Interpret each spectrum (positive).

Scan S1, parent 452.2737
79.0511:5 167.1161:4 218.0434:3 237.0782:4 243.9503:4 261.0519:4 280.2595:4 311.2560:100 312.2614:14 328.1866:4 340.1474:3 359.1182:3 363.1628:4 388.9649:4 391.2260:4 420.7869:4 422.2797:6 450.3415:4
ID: Tentative composition C21H43NO7P+. (p = 0.56). tR 7.7 min.
Assigned peaks: 311.2560 C19H35O3+; 328.1866 C13H31NO6P+

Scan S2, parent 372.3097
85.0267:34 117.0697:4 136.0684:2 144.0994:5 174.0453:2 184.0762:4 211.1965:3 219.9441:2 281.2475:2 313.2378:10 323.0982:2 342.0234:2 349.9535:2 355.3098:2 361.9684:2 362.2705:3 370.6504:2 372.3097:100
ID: Composition C21H42NO4+; not identified further. tR 8.0 min.

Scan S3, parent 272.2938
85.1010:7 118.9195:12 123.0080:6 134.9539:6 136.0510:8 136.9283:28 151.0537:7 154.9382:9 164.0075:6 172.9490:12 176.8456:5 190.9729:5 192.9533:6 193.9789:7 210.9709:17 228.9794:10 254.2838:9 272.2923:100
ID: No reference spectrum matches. No formula scored well. Precursor loses H2O to 254.2838. tR 8.0 min.

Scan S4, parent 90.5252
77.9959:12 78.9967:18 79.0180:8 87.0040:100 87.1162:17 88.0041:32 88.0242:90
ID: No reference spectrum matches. No formula scored well. tR 8.1 min.

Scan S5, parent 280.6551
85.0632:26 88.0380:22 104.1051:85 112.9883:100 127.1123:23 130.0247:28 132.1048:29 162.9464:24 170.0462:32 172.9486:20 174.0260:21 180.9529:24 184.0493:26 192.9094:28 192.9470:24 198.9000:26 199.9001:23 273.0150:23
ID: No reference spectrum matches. No formula scored well. tR 8.6 min.

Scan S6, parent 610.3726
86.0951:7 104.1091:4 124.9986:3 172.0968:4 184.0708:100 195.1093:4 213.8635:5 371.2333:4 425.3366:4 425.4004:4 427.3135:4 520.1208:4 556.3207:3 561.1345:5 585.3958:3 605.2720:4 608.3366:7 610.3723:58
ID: Composition C29H57NO10P+; not identified further. tR 8.7 min.

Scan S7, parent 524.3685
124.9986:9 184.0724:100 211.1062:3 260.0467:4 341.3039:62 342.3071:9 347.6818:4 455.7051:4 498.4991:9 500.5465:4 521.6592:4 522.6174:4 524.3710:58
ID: Composition C26H55NO7P+; not identified further. Likely class: Glycerophospholipids. A better scan would help confirm this. (p = 0.98). tR 9.1 min.
Assigned peaks: 124.9986 C2H6O4P+; 184.0724 C5H15NO4P+; 341.3039 C21H41O3+; 524.3710 precursor

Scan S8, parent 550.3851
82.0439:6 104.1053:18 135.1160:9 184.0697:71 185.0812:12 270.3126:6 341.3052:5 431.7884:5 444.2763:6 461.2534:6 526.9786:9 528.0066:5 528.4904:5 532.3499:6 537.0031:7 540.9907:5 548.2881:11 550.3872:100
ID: Composition C28H57NO7P+; not identified further. tR 9.4 min.

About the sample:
Source: Mus musculus
Mass spectrometer: Bruker impact HD (Q-TOF)
Sample metadata: time: embryonic day 15.5
Data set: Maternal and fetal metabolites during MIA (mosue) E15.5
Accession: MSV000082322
